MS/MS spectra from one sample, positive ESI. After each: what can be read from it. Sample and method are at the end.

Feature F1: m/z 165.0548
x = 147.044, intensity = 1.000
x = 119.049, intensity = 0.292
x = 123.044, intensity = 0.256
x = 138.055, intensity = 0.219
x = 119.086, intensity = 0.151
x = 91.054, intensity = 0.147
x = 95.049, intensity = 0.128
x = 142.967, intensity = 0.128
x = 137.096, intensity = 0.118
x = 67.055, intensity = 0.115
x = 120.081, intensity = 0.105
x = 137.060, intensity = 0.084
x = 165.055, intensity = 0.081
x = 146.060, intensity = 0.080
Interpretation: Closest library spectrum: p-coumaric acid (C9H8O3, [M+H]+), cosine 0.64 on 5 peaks; too weak to name it. Formula candidates: C9H9O3+, score 0.94. The first would be C9H8O3 as [M+H]+. If C9H9O3+: peaks explained: 147.044 C9H7O2+, 137.060 C8H9O2+, 123.044 C7H7O2+, 119.049 C8H7O+, 95.049 C6H7O+, 91.054 C7H7+, 67.055 C5H7+. Precursor loses H2O to 147.044, C2H2O to 123.044, CH2O2 to 119.049, C2H2O3 to 91.054. It comes off at 8.6 min.

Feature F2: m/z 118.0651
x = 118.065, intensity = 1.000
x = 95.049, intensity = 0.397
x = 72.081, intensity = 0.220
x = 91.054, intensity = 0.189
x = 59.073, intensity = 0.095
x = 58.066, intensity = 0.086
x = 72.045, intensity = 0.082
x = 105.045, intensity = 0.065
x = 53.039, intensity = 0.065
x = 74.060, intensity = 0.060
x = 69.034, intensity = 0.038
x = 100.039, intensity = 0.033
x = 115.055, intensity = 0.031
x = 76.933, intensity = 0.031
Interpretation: Ion formula C8H8N+; adduct and structure open. It comes off at 8.5 min.

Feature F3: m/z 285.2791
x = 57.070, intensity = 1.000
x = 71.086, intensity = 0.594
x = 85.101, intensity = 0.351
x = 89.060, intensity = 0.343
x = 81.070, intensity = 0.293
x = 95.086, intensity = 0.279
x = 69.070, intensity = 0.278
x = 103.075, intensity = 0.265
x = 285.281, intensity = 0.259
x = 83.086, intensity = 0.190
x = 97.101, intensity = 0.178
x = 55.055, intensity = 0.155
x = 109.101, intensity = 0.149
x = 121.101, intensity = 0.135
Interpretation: [M+H]+ of C18H36O2; probably stearic acid, CCCCCCCCCCCCCCCCCC(=O)O or a near isomer. It comes off at 8.7 min.
Peak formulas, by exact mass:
55.055: C4H7+
57.070: C4H9+
69.070: C5H9+
71.086: C5H11+
81.070: C6H9+
83.086: C6H11+
85.101: C6H13+
95.086: C7H11+ (C11H26O2 lost)
97.101: C7H13+ (C11H24O2 lost)
103.075: C5H11O2+ (C13H26 lost)
109.101: C8H13+ (C10H24O2 lost)
121.101: C9H13+ (C9H24O2 lost)
285.281: C18H37O2+ precursor
Candidates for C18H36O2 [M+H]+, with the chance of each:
stearic acid, CCCCCCCCCCCCCCCCCC(=O)O: 0.25
ethyl hexadecanoate, CCCCCCCCCCCCCCCC(=O)OCC: 0.06
other: 0.69

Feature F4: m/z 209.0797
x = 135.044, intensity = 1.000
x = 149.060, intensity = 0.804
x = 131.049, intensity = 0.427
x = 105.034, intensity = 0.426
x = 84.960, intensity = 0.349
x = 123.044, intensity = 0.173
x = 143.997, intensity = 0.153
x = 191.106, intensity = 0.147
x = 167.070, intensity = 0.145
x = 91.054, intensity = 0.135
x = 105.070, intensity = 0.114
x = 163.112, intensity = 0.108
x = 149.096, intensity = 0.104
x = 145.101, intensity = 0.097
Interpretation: Tentative composition C11H13O4+. This scan alone may not settle the call. It comes off at 8.4 min.
Peak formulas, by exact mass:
91.054: C7H7+ (C4H6O4 lost)
105.034: C7H5O+ (C4H8O3 lost)
105.070: C8H9+ (C3H4O4 lost)
123.044: C7H7O2+ (C4H6O2 lost)
131.049: C9H7O+ (C2H6O3 lost)
135.044: C8H7O2+ (C3H6O2 lost)
149.060: C9H9O2+ (C2H4O2 lost)
167.070: C9H11O3+ (C2H2O lost)

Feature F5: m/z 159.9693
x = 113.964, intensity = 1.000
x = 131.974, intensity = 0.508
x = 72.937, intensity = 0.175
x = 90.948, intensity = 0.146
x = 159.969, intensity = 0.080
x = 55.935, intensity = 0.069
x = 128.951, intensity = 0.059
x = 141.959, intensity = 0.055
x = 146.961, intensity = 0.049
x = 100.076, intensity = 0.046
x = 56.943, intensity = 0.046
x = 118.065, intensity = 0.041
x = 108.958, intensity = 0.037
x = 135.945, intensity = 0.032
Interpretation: Likely inorganic or metal-containing ion. It comes off at 8.4 min.

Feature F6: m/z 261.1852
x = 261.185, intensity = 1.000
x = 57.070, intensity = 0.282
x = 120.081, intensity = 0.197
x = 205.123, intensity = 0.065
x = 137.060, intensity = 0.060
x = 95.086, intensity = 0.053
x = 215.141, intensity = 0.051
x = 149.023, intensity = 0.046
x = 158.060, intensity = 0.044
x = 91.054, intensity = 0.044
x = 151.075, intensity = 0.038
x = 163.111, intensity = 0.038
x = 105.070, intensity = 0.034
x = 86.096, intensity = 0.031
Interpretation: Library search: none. No formula scored well. Precursor loses C4H8 to 205.123. Fragments with one fitting formula: 105.070 C8H9+, 95.086 C7H11+, 91.054 C7H7+, 86.096 C5H12N+, 57.070 C4H9+. Often a marker: 91.054 (benzyl or tropylium); isomers are possible. It comes off at 8.7 min.

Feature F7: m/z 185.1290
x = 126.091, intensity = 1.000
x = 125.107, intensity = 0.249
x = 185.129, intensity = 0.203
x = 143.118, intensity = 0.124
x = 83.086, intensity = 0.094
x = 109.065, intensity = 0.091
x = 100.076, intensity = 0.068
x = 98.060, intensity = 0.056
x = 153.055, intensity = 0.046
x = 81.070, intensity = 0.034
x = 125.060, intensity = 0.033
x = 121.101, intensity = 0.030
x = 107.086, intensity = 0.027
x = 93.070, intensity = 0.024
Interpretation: C9H17N2O2+; most likely C9H16N2O2 as [M+H]+. No structure assigned. It comes off at 8.5 min.
Peak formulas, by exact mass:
83.086: C6H11+ (C3H6N2O2 lost)
98.060: C5H8NO+ (C4H9NO lost)
100.076: C5H10NO+ (C4H7NO lost)
109.065: C7H9O+ (C2H8N2O lost)
125.107: C7H13N2+ (C2H4O2 lost)
126.091: C7H12NO+ (C2H5NO lost)
143.118: C7H15N2O+ (C2H2O lost)
185.129: C9H17N2O2+ precursor
Candidates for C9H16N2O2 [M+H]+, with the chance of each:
N-[3-(2-oxopyrrolidin-1-yl)propyl]acetamide, CC(=O)NCCCN1CCCC1=O: 0.24
other: 0.76

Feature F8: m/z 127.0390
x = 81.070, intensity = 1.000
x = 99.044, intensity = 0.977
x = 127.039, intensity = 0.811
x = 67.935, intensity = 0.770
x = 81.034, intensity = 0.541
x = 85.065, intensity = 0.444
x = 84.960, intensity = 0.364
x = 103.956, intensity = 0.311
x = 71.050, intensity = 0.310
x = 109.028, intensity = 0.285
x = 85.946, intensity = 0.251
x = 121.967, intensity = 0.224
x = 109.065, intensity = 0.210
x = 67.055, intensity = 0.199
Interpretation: Ion formula C6H7O3+; adduct and structure open. This scan alone may not settle the call. It comes off at 8.6 min.

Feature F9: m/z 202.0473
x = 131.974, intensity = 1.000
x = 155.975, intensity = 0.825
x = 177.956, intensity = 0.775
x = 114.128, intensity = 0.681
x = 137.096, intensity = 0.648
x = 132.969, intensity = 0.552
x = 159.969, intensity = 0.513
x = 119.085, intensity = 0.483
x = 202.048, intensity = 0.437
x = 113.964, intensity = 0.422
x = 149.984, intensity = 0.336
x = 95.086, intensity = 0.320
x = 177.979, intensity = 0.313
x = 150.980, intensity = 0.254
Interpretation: Tentative composition C9H9NNaO3+. This ion alone may not settle the call. Much of the strong signal is not assigned to this ion. It comes off at 8.4 min.

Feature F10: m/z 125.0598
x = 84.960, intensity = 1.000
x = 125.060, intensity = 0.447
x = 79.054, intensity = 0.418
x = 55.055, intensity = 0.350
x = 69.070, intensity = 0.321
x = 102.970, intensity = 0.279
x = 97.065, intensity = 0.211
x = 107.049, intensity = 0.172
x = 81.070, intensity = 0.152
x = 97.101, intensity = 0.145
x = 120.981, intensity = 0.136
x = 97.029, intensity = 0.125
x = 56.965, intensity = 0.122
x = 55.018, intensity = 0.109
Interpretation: C7H9O2+; most likely C7H8O2 as [M+H]+. No structure assigned. It comes off at 8.7 min.
Peak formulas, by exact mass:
55.018: C3H3O+ (C4H6O lost)
55.055: C4H7+ (C3H2O2 lost)
69.070: C5H9+ (C2O2 lost)
79.054: C6H7+ (CH2O2 lost)
81.070: C6H9+ (CO2 lost)
97.029: C5H5O2+ (C2H4 lost)
97.065: C6H9O+ (CO lost)
107.049: C7H7O+ (H2O lost)
125.060: C7H9O2+ precursor

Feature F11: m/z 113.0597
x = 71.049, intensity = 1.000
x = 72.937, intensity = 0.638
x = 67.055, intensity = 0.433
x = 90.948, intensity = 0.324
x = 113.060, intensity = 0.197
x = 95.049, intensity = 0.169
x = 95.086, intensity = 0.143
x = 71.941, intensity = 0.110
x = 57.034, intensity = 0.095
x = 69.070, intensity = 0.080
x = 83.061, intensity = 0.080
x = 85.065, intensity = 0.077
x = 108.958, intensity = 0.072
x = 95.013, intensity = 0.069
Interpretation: C6H9O2+; most likely C6H8O2 as [M+H]+. No structure assigned. It comes off at 8.6 min.
Peak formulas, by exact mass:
57.034: C3H5O+ (C3H4O lost)
67.055: C5H7+ (CH2O2 lost)
69.070: C5H9+ (CO2 lost)
71.049: C4H7O+ (C2H2O lost)
85.065: C5H9O+ (CO lost)
95.049: C6H7O+ (H2O lost)
113.060: C6H9O2+ precursor

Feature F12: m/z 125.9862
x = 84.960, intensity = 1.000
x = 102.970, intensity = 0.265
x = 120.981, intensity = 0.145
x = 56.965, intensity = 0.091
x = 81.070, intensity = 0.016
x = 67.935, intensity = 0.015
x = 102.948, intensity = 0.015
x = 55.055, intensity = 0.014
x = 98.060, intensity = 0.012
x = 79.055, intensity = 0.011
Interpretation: Probably not a sample metabolite as such: calcium adduct ion, CaC3H4NO2+. It comes off at 8.4 min.

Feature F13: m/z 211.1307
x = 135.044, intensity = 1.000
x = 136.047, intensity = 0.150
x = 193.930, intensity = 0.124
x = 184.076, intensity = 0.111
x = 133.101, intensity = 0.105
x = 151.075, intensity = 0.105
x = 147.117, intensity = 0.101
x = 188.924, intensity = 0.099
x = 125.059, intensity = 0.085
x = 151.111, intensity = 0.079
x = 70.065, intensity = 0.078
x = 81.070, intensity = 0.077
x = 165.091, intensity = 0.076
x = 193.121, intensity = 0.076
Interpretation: Tentative composition C10H20NaO3+. This spectrum alone may not be enough to confirm it. Much of the strong signal is not assigned to this ion. It comes off at 8.4 min.

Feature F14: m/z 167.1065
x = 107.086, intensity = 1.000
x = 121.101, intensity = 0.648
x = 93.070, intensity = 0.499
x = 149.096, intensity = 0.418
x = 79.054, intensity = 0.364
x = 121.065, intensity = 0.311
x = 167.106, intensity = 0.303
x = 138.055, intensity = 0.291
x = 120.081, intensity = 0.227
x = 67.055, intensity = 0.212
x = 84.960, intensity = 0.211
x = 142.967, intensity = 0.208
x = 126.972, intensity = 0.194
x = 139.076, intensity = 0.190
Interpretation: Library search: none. Formula candidates: C10H15O2+, score 0.90. If C10H15O2+: peaks explained: 149.096 C10H13O+, 139.076 C8H11O2+, 121.101 C9H13+, 121.065 C8H9O+, 107.086 C8H11+, 93.070 C7H9+, 79.054 C6H7+, 67.055 C5H7+. Precursor loses H2O to 149.096, CH2O2 to 121.101, C2H6O to 121.065, C2H4O2 to 107.086. It comes off at 8.5 min.

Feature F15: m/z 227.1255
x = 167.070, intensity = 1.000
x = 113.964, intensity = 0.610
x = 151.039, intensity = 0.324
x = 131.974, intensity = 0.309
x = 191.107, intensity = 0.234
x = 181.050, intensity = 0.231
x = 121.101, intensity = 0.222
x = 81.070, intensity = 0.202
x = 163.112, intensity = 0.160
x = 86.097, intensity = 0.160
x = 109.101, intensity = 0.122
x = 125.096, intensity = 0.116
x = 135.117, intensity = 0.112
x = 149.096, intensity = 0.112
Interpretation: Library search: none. No formula scored well. Fragments with one fitting formula: 86.097 C5H12N+. Often a marker: 86.097 (leucine or isoleucine immonium); isomers are possible. It comes off at 8.6 min.

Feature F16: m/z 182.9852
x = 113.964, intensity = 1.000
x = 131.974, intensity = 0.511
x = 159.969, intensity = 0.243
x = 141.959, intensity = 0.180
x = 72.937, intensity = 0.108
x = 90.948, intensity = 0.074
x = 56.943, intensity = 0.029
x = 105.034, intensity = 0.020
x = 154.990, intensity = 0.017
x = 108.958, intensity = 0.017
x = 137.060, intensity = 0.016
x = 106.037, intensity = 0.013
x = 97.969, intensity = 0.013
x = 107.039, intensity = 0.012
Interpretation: Likely inorganic or metal-containing ion. It comes off at 8.4 min.

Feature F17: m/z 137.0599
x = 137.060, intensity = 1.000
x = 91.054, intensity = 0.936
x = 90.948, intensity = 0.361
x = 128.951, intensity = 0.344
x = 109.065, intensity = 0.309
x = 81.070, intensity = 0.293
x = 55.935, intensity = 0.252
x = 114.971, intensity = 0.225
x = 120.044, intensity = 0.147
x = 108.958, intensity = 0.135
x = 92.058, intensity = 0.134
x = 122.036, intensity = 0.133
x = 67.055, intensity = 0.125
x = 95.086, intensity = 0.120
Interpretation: C8H9O2+; most likely C8H8O2 as [M+H]+. No structure assigned. It comes off at 8.5 min.
Peak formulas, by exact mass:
67.055: C5H7+ (C3H2O2 lost)
81.070: C6H9+ (C2O2 lost)
91.054: C7H7+ (CH2O2 lost)
109.065: C7H9O+ (CO lost)
122.036: C7H6O2+•
137.060: C8H9O2+ precursor
Candidates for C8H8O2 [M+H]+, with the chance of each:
Phenylacetic acid, O=C(O)Cc1ccccc1: 0.14
other: 0.86

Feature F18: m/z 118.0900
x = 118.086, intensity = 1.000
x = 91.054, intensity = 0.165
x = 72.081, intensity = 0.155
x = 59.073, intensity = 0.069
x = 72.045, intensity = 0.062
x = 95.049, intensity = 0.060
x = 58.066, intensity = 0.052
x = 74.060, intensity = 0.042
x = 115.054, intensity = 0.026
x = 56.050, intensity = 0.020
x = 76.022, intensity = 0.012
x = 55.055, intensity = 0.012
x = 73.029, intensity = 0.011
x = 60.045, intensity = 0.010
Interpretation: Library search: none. No formula scored well. It comes off at 8.6 min.

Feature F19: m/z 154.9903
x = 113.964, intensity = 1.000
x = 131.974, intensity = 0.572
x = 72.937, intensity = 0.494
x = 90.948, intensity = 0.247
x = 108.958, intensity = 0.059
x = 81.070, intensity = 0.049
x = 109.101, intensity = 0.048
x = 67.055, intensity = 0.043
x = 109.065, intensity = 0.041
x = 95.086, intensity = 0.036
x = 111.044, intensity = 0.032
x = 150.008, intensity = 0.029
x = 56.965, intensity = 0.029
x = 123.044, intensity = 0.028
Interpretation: Likely inorganic or metal-containing ion. It comes off at 8.4 min.

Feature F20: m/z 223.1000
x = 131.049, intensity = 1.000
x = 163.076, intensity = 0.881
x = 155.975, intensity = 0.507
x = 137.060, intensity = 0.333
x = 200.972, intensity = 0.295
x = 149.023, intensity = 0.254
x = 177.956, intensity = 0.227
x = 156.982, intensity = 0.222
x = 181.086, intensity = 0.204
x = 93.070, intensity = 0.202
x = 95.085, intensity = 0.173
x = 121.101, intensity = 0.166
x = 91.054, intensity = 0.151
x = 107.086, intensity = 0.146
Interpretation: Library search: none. No formula scored well. Fragments with one fitting formula: 121.101 C9H13+, 107.086 C8H11+, 95.085 C7H11+, 93.070 C7H9+, 91.054 C7H7+. Often a marker: 91.054 (benzyl or tropylium); isomers are possible. It comes off at 8.7 min.

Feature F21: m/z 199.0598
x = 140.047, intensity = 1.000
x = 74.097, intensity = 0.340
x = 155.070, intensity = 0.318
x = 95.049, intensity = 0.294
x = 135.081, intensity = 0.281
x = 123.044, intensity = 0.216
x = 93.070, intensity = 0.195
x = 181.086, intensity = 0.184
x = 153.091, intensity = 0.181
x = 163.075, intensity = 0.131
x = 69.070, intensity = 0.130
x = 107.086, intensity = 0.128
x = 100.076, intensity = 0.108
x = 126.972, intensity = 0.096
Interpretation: Tentatively Syringic acid, COc1cc(C(=O)O)cc(OC)c1O or a related isomer (C9H10O5, [M+H]+). It comes off at 8.7 min.
Peak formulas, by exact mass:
69.070: C5H9+ (C4H2O5 lost)
93.070: C7H9+ (C2H2O5 lost)
95.049: C6H7O+ (C3H4O4 lost)
123.044: C7H7O2+ (C2H4O3 lost)
140.047: C7H8O3+•
155.070: C8H11O3+ (CO2 lost)
Candidates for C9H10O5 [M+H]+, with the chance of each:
Syringic acid, COc1cc(C(=O)O)cc(OC)c1O: 0.21
3-Hydroxy-4,5-dimethoxybenzoic acid, COc1cc(C(=O)O)cc(O)c1OC: 0.11
other: 0.68

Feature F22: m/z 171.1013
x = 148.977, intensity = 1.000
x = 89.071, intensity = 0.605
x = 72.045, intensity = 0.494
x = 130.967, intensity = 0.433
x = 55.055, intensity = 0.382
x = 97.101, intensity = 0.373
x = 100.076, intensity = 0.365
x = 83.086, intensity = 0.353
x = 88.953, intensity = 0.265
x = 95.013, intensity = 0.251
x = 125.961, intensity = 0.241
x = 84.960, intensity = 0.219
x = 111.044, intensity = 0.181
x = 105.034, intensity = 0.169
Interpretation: Ion formula C9H15O3+; adduct and structure open. Much of the strong signal is not assigned to this ion. It comes off at 8.5 min.

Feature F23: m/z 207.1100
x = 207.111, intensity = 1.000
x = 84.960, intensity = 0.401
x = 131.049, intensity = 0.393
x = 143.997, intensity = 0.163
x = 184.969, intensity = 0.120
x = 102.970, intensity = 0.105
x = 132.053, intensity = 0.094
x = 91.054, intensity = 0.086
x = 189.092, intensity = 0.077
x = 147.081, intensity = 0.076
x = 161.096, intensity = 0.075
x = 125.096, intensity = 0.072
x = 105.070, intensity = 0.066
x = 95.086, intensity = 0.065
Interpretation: Ion formula C9H16N2NaO2+; adduct and structure open. This ion alone may not settle the call. Much of the strong signal is not assigned to this ion. It comes off at 8.5 min.

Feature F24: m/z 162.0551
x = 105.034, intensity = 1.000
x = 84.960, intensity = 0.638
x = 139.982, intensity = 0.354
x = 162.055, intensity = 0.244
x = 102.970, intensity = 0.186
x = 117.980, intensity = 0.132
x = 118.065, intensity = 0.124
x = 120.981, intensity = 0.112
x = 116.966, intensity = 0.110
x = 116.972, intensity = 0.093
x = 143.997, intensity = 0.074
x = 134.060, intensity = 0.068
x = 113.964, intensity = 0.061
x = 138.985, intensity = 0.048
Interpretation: Tentative composition C9H8NO2+. Much of the strong signal is not assigned to this ion. It comes off at 8.4 min.

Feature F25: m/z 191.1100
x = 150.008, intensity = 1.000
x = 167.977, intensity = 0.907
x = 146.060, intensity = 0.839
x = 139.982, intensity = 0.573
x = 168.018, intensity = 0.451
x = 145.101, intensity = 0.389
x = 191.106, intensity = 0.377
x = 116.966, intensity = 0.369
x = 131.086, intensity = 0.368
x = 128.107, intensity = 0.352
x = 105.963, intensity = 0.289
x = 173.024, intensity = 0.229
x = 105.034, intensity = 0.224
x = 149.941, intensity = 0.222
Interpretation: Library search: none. No formula scored well. Fragments with one fitting formula: 128.107 C7H14NO+. It comes off at 8.4 min.

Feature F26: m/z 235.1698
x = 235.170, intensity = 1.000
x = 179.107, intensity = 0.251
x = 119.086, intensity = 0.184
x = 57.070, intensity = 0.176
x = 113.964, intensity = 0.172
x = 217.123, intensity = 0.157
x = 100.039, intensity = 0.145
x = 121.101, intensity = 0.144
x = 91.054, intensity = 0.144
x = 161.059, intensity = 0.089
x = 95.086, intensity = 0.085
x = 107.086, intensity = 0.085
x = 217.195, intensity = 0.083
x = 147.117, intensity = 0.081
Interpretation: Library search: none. No formula scored well. Precursor loses C4H8 to 179.107. Fragments with one fitting formula: 147.117 C11H15+, 121.101 C9H13+, 119.086 C9H11+, 107.086 C8H11+, 95.086 C7H11+, 91.054 C7H7+, 57.070 C4H9+. Often a marker: 91.054 (benzyl or tropylium); isomers are possible. It comes off at 8.6 min.

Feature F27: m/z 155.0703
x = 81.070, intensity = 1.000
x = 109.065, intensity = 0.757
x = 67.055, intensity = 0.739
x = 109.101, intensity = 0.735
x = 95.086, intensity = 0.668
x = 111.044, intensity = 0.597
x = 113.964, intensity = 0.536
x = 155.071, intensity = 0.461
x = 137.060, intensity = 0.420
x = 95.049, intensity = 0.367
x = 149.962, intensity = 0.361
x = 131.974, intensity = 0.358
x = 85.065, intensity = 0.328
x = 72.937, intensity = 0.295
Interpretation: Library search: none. No formula scored well. Precursor loses H2O to 137.060, CH2O2 to 109.065, C2H4O2 to 95.049, C2H2O3 to 81.070. Fragments with one fitting formula: 111.044 C6H7O2+, 109.065 C7H9O+, 95.086 C7H11+, 95.049 C6H7O+, 85.065 C5H9O+, 81.070 C6H9+, 67.055 C5H7+. It comes off at 8.5 min.

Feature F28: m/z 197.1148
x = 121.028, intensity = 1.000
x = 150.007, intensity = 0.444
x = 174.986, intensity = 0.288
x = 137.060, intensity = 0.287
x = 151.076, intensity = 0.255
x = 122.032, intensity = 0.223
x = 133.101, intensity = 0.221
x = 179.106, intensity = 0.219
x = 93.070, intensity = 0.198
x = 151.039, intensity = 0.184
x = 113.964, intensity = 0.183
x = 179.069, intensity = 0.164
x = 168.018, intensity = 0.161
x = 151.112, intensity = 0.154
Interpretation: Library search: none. No formula scored well. It comes off at 8.5 min.

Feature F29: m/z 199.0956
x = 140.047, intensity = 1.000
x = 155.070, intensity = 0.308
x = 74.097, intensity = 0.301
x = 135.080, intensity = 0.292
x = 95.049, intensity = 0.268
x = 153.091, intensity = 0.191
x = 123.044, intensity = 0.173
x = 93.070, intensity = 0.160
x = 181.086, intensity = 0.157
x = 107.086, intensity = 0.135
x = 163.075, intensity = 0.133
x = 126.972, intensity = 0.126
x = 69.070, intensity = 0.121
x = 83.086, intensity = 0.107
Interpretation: C10H15O4+; most likely C10H14O4 as [M+H]+. No structure assigned. It comes off at 8.6 min.
Peak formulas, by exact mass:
69.070: C5H9+ (C5H6O4 lost)
83.086: C6H11+ (C4H4O4 lost)
93.070: C7H9+ (C3H6O4 lost)
95.049: C6H7O+ (C4H8O3 lost)
107.086: C8H11+ (C2H4O4 lost)
123.044: C7H7O2+ (C3H8O2 lost)
135.080: C9H11O+ (CH2O2 + H2O lost)
140.047: C7H8O3+•
153.091: C9H13O2+ (CH2O2 lost)
155.070: C8H11O3+ (C2H4O lost)
163.075: C10H11O2+ (2 H2O lost)
181.086: C10H13O3+ (H2O lost)

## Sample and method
Organism or sample type: Homo sapiens
Acquired on: Q Exactive
This injection: material: urine; clinical group: healthy; method: C18 positive ESI, Q Exactive; extract: methanol
Study: Amerindians UrbanizationGradient
